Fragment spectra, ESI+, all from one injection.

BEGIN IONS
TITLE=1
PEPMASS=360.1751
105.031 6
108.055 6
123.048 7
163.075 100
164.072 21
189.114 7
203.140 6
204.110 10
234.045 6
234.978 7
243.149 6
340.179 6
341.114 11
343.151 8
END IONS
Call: Best ion formula, uncertain: C20H26NO5+. A better scan would help confirm this. (p = 0.86). RT 104 s.
Structure candidates for C20H22O5 [M+NH4]+, most likely first: Di(propylene glycol) dibenzoate, CC(COCC(C)OC(=O)c1ccccc1)OC(=O)c1ccccc1 (24%); other (76%)
Fragment ions: 163.075 C10H11O2+; 164.072 C9H10NO2+; 189.114 C9H17O4+; 343.151 C20H23O5+ loss of NH3

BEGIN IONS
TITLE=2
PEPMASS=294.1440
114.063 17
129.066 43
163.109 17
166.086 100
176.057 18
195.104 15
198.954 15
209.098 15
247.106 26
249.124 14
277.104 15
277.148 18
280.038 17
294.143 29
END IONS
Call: Neutral losses: CH3NO to 249.124. Candidate ion formulas, none certain: C14H20N3O4+ (score 0.19, explains 64%). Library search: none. RT 106 s.

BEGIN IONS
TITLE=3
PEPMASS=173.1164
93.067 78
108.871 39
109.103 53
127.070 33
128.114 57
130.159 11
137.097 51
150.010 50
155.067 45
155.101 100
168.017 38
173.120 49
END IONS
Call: Best ion formula, uncertain: C9H17O3+. RT 105 s.

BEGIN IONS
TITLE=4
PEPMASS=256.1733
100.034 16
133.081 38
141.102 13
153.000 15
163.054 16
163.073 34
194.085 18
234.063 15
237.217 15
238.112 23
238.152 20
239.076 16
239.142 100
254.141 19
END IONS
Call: Best ion formula, uncertain: C10H26NO6+. A better scan would help confirm this. Some main peaks are unassigned, so the spectrum may be mixed. RT 106 s.

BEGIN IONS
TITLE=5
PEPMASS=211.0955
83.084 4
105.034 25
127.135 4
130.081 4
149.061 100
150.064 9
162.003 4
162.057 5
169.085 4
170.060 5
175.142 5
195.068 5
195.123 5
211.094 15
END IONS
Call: [M+H]+ of C11H14O4, probably 2-(2-Hydroxyethoxy)ethyl benzoate, O=C(OCCOCCO)c1ccccc1. Likely class: Benzene and substituted derivatives. A better scan would help confirm this. (p = 0.76). RT 113 s.
Structure candidates for C11H14O4 [M+H]+, most likely first: 2-(2-Hydroxyethoxy)ethyl benzoate, O=C(OCCOCCO)c1ccccc1 (76%); other (24%)
Fragment ions: 83.084 C6H11+; 105.034 C7H5O+ benzoyl; 149.061 C9H9O2+ (piece *CCOC(=O)c1ccccc1); 211.094 C11H15O4+ precursor

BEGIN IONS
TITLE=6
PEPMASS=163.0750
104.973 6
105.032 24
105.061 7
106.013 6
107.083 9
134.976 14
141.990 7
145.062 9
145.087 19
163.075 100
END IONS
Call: Likely formula C10H10O2 ([M+H]+, ion C10H11O2+). RT 109 s.

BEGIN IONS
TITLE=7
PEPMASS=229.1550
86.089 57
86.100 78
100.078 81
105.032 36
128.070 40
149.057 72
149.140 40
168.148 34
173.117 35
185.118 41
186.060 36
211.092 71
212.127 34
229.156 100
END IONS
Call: Best ion formula, uncertain: C11H21N2O3+. A better scan would help confirm this. RT 113 s.

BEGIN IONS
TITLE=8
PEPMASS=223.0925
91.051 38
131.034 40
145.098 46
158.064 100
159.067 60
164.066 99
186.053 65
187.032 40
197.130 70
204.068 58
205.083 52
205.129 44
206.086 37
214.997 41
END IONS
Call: Neutral losses: H2O to 205.083, C5H8O4 to 91.051. No confident formula. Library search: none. RT 112 s.

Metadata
Organism: Homo sapiens
Acquired on: maXis
Preparation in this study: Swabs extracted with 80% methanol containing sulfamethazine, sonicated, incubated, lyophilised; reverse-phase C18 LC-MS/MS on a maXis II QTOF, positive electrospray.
Extract: 80% methanol
Treatment: decomposition of donor body outdoors
Method: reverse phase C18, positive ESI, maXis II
Clinical group: deceased
Material: skin swab
Data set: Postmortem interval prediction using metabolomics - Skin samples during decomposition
